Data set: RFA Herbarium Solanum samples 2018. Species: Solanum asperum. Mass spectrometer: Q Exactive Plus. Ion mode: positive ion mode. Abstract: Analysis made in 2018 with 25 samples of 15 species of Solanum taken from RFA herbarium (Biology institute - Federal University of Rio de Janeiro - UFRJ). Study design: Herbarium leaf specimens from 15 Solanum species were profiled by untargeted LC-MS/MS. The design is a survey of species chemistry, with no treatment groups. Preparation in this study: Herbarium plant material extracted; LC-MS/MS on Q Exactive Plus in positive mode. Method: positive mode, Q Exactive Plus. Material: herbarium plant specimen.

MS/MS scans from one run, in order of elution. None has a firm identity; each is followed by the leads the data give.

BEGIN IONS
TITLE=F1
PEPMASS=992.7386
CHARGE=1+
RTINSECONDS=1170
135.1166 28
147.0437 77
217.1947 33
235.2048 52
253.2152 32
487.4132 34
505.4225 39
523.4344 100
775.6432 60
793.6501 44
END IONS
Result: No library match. No confident formula. Fragments with one fitting formula: 135.1166 C10H15+.

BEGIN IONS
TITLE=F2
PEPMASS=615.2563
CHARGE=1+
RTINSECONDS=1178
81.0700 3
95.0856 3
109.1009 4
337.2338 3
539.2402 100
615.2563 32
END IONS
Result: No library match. Candidate ion formulas, none certain: C34H40NaO9+ 0.08.

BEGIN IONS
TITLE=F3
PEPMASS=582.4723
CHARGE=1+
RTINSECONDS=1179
81.0700 14 C6H9+
95.0855 13 C7H11+
121.1012 25 C9H13+
135.1165 20 C10H15+
277.2153 86 C18H29O2+
295.2255 19 C18H31O3+
511.4121 12
529.4233 66 C34H57O4+ (2 H2O + NH3 lost)
547.4351 100 C34H59O5+ (H2O + NH3 lost)
565.4474 33
END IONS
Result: Ion formula probably C34H64NO6+.

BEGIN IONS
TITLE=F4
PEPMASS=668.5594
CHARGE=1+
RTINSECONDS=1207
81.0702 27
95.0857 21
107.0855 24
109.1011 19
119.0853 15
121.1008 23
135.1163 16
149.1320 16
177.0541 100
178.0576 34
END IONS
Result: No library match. No confident formula. Fragments with one fitting formula: 149.1320 C11H17+, 135.1163 C10H15+, 121.1008 C9H13+, 119.0853 C9H11+, 109.1011 C8H13+, 107.0855 C8H11+, 95.0857 C7H11+, 81.0702 C6H9+.

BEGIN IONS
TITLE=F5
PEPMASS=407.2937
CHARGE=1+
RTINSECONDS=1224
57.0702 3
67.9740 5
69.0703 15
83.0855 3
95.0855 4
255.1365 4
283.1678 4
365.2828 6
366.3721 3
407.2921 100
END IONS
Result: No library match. No confident formula. Neutral losses: C2H2O to 365.2828. Fragments with one fitting formula: 95.0855 C7H11+, 83.0855 C6H11+, 57.0702 C4H9+.

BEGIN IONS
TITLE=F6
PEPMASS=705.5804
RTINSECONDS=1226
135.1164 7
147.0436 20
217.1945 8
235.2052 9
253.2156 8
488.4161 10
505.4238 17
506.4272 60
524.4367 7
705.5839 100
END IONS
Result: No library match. No confident formula. Fragments with one fitting formula: 135.1164 C10H15+.

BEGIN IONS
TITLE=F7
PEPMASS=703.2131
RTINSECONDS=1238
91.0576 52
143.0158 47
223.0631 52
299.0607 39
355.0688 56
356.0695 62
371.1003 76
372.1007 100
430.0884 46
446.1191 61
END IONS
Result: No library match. No confident formula.

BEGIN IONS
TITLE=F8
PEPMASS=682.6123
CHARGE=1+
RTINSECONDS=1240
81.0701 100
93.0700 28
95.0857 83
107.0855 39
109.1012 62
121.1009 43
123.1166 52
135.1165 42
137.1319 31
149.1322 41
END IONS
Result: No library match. Candidate ion formulas, none certain: C45H80NO3+ 0.81. Top candidate: [M+NH4]+ of C45H76O3. Under C45H80NO3+: peaks explained: 149.1322 C11H17+, 137.1319 C10H17+, 135.1165 C10H15+, 123.1166 C9H15+, 121.1009 C9H13+, 109.1012 C8H13+, 107.0855 C8H11+, 95.0857 C7H11+, 93.0700 C7H9+, 81.0701 C6H9+.

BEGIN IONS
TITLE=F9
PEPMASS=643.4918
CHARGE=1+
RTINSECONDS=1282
81.0702 11 C6H9+
95.0858 9 C7H11+
109.0647 10 C7H9O+
119.0853 9 C9H11+
133.1005 10 C10H13+
147.1165 9 C11H15+
223.1331 8 C13H19O3+
275.1998 100 C18H27O2+
293.2101 57 C18H29O3+
625.4761 8
END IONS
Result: Ion formula probably C40H67O6+. Another ion of the same compound would help confirm this.

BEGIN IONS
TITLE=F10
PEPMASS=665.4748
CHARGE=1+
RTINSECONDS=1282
315.1921 38 C18H28NaO3+
317.2076 11 C18H30NaO3+
349.2729 5 C22H37O3+
355.2239 2 C21H32NaO3+
371.2546 10 C22H36NaO3+
497.2658 2
538.3600 4
591.3600 4
647.4171 4
665.4731 100 C40H66NaO6+ precursor
END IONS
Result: C40H66NaO6+; most likely C40H66O6 as [M+Na]+. No structure assigned. Another ion of the same compound would help confirm this.

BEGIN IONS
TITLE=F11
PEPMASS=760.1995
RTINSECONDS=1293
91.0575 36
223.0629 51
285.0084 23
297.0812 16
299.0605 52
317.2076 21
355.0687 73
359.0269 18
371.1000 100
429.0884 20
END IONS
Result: Likely siloxane background ion.

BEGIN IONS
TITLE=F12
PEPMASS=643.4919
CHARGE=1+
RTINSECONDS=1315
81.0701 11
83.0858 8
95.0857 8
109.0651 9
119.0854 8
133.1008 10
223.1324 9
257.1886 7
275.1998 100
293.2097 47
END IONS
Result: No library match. No confident formula. Fragments with one fitting formula: 133.1008 C10H13+, 119.0854 C9H11+, 109.0651 C7H9O+, 95.0857 C7H11+, 83.0858 C6H11+, 81.0701 C6H9+.
